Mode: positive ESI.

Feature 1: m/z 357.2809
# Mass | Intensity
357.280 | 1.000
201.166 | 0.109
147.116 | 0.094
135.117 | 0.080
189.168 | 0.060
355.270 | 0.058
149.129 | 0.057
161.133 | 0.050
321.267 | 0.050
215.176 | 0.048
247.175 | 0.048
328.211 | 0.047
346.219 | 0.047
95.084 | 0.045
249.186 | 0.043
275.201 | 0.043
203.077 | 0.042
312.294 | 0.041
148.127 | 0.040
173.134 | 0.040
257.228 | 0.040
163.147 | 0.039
Ion formula probably C24H37O2+. RT 6.7 min.

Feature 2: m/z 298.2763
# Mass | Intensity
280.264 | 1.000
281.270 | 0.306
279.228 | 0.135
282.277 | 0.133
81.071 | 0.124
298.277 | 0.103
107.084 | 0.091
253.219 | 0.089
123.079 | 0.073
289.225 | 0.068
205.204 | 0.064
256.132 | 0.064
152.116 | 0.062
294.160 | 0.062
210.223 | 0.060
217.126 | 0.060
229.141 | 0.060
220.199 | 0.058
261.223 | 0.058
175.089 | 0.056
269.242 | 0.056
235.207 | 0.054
C18H36NO2+; most likely C18H35NO2 as [M+H]+. No structure assigned. Confidence 0.82. RT 6.7 min.
Annotated peaks: 81.071 C6H9+; 210.223 C14H28N+ (C4H8O2 lost); 235.207 C16H27O+ (C2H9NO lost); 253.219 C16H29O2+ (C2H7N lost); 280.264 C18H34NO+ (H2O lost); 298.277 precursor

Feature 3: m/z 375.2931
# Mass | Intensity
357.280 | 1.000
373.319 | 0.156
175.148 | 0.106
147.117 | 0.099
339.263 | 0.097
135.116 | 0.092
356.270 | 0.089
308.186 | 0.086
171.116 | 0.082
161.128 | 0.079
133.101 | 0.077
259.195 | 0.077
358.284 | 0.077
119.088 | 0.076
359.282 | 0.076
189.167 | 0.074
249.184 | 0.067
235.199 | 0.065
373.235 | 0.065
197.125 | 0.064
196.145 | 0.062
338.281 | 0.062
Ion formula probably C24H39O3+. Confidence 0.86. RT 6.7 min.
Annotated peaks: 119.088 C9H11+; 133.101 C10H13+; 135.116 C10H15+; 147.117 C11H15+; 171.116 C13H15+; 175.148 C13H19+; 249.184 C16H25O2+; 357.280 C24H37O2+ (H2O lost)

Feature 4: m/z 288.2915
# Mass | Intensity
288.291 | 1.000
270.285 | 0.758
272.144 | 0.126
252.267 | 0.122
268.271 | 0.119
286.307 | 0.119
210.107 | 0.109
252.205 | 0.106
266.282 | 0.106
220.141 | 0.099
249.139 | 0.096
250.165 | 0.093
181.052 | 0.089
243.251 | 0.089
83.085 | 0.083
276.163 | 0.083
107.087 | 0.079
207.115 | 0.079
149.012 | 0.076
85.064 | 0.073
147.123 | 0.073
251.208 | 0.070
Ion formula probably C17H38NO2+. Some main peaks are unassigned, so the spectrum may be mixed. RT 6.7 min.

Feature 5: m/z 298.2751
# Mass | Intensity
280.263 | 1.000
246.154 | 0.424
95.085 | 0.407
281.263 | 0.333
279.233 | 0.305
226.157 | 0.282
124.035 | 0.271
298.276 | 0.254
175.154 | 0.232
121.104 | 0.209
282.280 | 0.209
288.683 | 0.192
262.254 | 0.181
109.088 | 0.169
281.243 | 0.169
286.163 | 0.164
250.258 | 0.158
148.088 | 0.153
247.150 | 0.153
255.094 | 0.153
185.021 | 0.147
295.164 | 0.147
The ion is C18H36NO2+. Some main peaks are unassigned, so the spectrum may be mixed. RT 6.7 min.

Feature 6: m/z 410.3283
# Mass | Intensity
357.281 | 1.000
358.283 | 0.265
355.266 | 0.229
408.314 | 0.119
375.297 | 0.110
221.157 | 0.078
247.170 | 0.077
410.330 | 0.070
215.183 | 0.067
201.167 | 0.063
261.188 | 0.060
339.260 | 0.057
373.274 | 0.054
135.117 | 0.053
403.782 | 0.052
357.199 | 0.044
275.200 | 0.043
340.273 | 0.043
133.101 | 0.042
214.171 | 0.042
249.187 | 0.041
Likely ChenoDeoxyCholic acid, CC(CCC(=O)O)C1CCC2C3C(O)CC4CC(O)CCC4(C)C3CCC12C or a close isomer (C24H40O4, [M+NH4]+). Confidence 0.81. RT 6.9 min.
Annotated peaks: 133.101 C10H13+; 135.117 C10H15+; 201.167 C15H21+; 215.183 C16H23+; 221.157 C14H21O2+; 249.187 C16H25O2+; 357.281 C24H37O2+ (2 H2O + NH3 lost); 410.330 precursor
Ranked candidates for C24H40O4 [M+NH4]+: Deoxycholic acid, CC(CCC(=O)O)C1CCC2C3CCC4CC(O)CCC4(C)C3CC(O)C12C 30%; ChenoDeoxyCholic acid, CC(CCC(=O)O)C1CCC2C3C(O)CC4CC(O)CCC4(C)C3CCC12C 9%; Hyodeoxycholic acid, CC(CCC(=O)O)C1CCC2C3CC(O)C4CC(O)CCC4(C)C3CCC12C 9%; CC(CCC(=O)O)C1CCC2C3CCC4CC(O)CCC4(C)C3C(O)CC12C 5%; other 47%

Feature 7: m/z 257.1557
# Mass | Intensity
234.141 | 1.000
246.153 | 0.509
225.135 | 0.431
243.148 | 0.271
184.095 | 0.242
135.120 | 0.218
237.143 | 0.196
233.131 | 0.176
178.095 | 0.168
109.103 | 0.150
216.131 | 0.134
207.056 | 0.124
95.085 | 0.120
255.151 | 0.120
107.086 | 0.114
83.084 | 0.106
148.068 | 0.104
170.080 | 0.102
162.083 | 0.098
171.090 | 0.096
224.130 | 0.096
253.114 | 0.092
Low-mass fragments fit 109.103 C8H13+, 83.084 C6H11+. Formula: undetermined. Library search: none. RT 6.9 min.

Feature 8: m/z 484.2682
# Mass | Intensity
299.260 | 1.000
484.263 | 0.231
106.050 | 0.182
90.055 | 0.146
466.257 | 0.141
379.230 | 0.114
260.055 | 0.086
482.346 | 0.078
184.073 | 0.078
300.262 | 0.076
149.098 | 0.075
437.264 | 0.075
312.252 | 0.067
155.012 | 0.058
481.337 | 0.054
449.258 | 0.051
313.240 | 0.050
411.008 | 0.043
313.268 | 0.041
A weak lead: LPS 15:0, C21H42NO9P, [M+H]+. Confidence 0.50. RT 6.9 min.
Annotated peaks: 90.055 C3H8NO2+; 106.050 C3H8NO3+; 149.098 C10H13O+; 155.012 C3H8O5P+; 184.073 C5H15NO4P+; 299.260 C18H35O3+; 312.252 C18H34NO3+; 313.240 C18H33O4+; 379.230 C18H36O6P+; 466.257 C21H41NO8P+ (H2O lost)

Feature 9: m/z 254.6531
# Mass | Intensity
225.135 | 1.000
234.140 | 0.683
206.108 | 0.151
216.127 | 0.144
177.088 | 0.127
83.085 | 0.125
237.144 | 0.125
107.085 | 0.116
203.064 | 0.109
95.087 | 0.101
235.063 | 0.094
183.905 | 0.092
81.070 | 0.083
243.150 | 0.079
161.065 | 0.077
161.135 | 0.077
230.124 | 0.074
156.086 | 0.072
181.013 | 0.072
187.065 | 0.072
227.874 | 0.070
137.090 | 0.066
Formula: undetermined. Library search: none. RT 6.9 min.

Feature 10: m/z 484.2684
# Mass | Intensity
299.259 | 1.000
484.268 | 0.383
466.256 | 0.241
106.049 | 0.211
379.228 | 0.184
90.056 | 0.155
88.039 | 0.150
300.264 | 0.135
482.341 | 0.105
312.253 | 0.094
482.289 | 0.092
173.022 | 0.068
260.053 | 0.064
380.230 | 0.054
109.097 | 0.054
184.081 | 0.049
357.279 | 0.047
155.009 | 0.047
A weak lead: LPS 15:0, C21H42NO9P, [M+H]+. Confidence 0.52. RT 6.9 min.
Annotated peaks: 88.039 C3H6NO2+; 90.056 C3H8NO2+; 106.049 C3H8NO3+; 173.022 C3H10O6P+; 184.081 C5H14NO6+; 299.259 C18H35O3+; 312.253 C18H34NO3+; 379.228 C18H36O6P+; 466.256 C21H41NO8P+ (H2O lost); 484.268 precursor

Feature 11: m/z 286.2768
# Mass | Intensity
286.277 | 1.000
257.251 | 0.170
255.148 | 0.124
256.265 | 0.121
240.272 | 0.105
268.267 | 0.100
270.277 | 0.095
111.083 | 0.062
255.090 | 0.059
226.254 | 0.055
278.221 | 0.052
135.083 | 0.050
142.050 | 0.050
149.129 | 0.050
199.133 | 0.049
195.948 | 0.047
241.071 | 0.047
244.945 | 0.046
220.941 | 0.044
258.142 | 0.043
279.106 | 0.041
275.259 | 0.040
Ion formula probably C17H36NO2+. RT 6.9 min.

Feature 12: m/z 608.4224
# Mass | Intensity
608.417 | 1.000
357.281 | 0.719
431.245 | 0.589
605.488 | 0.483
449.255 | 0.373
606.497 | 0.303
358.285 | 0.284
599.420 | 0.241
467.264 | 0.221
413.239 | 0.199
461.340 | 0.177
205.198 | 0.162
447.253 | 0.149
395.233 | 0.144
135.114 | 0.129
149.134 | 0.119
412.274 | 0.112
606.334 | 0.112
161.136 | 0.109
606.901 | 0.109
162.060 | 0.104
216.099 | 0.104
Low-mass fragments fit 149.134 C11H17+. Formula: undetermined. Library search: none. RT 6.9 min.

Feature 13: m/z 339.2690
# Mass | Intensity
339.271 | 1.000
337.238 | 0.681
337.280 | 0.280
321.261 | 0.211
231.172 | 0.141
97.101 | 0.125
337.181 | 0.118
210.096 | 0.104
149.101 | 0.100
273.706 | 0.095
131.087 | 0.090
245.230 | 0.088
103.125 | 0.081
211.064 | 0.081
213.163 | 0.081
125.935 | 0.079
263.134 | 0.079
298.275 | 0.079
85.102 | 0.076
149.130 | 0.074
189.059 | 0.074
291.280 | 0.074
Ion formula probably C24H35O+. This scan alone may not settle the call. RT 6.9 min.

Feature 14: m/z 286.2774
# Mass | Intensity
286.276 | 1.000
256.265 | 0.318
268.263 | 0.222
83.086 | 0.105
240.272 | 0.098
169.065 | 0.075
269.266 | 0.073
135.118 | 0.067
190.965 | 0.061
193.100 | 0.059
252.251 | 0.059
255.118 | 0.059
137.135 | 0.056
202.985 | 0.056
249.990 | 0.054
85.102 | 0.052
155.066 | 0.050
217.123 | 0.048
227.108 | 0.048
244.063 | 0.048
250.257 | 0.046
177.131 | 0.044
Ion formula probably C17H36NO2+. RT 6.9 min.

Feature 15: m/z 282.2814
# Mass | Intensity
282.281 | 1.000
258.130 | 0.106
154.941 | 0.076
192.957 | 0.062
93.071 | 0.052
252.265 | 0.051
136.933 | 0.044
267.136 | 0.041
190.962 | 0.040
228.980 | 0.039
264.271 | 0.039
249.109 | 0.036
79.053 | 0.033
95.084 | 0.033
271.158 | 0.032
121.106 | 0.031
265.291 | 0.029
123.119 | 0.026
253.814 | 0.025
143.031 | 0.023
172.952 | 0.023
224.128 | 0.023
The ion is C18H36NO+. This scan alone may not settle the call. RT 7.0 min.

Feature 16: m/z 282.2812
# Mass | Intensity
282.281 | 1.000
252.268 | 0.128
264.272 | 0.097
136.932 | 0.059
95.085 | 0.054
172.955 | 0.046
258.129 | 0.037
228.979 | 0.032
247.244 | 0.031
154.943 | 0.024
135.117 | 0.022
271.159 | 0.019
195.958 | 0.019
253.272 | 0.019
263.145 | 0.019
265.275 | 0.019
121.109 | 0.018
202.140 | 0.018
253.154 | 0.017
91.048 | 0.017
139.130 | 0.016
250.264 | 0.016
The ion is C18H36NO+. RT 7.0 min.

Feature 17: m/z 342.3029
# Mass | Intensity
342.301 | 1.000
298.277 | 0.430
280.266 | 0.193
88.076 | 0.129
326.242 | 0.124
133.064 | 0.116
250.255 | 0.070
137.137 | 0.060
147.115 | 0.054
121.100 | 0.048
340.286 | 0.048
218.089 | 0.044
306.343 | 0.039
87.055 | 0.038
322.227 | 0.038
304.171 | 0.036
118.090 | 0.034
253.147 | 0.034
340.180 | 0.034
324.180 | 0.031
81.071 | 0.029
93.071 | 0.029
Ion formula probably C20H40NO3+. Confidence 0.61. RT 7.0 min.
Annotated peaks: 81.071 C6H9+; 88.076 C4H10NO+; 93.071 C7H9+; 121.100 C9H13+; 133.064 C9H9O+; 250.255 C17H32N+ (C3H8O3 lost); 280.266 C18H34NO+ (C2H6O2 lost); 298.277 C18H36NO2+ (C2H4O lost); 342.301 precursor

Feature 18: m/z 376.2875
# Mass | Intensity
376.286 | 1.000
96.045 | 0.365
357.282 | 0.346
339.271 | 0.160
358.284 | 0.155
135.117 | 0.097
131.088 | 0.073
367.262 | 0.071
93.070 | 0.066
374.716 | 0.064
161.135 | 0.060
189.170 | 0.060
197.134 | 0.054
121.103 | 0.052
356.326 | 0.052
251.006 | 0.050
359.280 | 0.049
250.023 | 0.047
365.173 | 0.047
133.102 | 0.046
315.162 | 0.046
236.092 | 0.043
Ion formula probably C23H38NO3+. RT 7.0 min.

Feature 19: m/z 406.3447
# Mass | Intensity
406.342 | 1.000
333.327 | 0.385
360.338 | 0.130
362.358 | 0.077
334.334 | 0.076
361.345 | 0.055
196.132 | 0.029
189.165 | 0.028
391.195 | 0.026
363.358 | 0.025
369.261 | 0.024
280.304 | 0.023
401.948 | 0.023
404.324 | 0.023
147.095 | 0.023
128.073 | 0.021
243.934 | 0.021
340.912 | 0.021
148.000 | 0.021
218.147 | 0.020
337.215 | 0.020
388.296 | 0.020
C24H44N3O2+; most likely C24H43N3O2 as [M+H]+. No structure assigned. This scan alone may not settle the call. Confidence 0.90. RT 7.0 min.
Annotated peaks: 128.073 C6H10NO2+; 189.165 C14H21+; 280.304 C19H38N+; 333.327 C22H41N2+ (C2H3NO2 lost); 360.338 C23H42N3+ (CH2O2 lost); 362.358 C23H44N3+ (CO2 lost); 406.342 precursor

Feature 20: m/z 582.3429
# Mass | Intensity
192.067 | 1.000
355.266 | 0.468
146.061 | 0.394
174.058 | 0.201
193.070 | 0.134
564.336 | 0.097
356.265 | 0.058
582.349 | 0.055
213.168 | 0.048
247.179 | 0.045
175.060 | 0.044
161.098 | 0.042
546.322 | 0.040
Formula candidates: C27H53NO10P+ (score 0.83, explains 91%); C29H48N3O9+ (score 0.10, explains 88%). The first would be C27H52NO10P as [M+H]+. Assuming C27H53NO10P+: fragments: 564.336 C27H51NO9P+, 546.322 C27H49NO8P+, 192.067 C10H10NO3+, 174.058 C10H8NO2+, 161.098 C11H13O+, 146.061 C9H8NO+. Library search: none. RT 7.0 min.

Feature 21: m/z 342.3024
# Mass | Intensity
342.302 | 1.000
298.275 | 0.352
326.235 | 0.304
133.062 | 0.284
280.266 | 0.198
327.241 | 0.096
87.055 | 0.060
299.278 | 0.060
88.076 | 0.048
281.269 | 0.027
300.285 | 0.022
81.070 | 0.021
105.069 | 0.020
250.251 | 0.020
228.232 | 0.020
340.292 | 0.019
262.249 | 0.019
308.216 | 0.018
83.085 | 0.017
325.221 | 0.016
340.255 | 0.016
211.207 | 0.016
The ion is C20H40NO3+. This scan alone may not settle the call. RT 7.0 min.

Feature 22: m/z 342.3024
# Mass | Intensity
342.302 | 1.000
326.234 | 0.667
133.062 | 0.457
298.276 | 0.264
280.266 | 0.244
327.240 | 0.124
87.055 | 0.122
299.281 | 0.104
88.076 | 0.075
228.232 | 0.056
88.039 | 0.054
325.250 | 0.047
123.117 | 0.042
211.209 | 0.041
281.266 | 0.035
The ion is C20H40NO3+. This scan alone may not settle the call. RT 7.1 min.

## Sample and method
Sample origin: Mus musculus
Acquired on: maXis
Preparation in this study: Feces extracted with ethanol-water (9:1), sulfadimethoxine internal standard; reverse-phase C18 LC-MS, ESI positive, maXis Impact HD.
Health: CD8KO
Treatment: normal chow diet
Antibiotics: none
Strain: C57Bl/6
Material: feces
Extract: ethanol-water (9:1)
Time: 11 months
Genotype: Cd8a knockout
Method: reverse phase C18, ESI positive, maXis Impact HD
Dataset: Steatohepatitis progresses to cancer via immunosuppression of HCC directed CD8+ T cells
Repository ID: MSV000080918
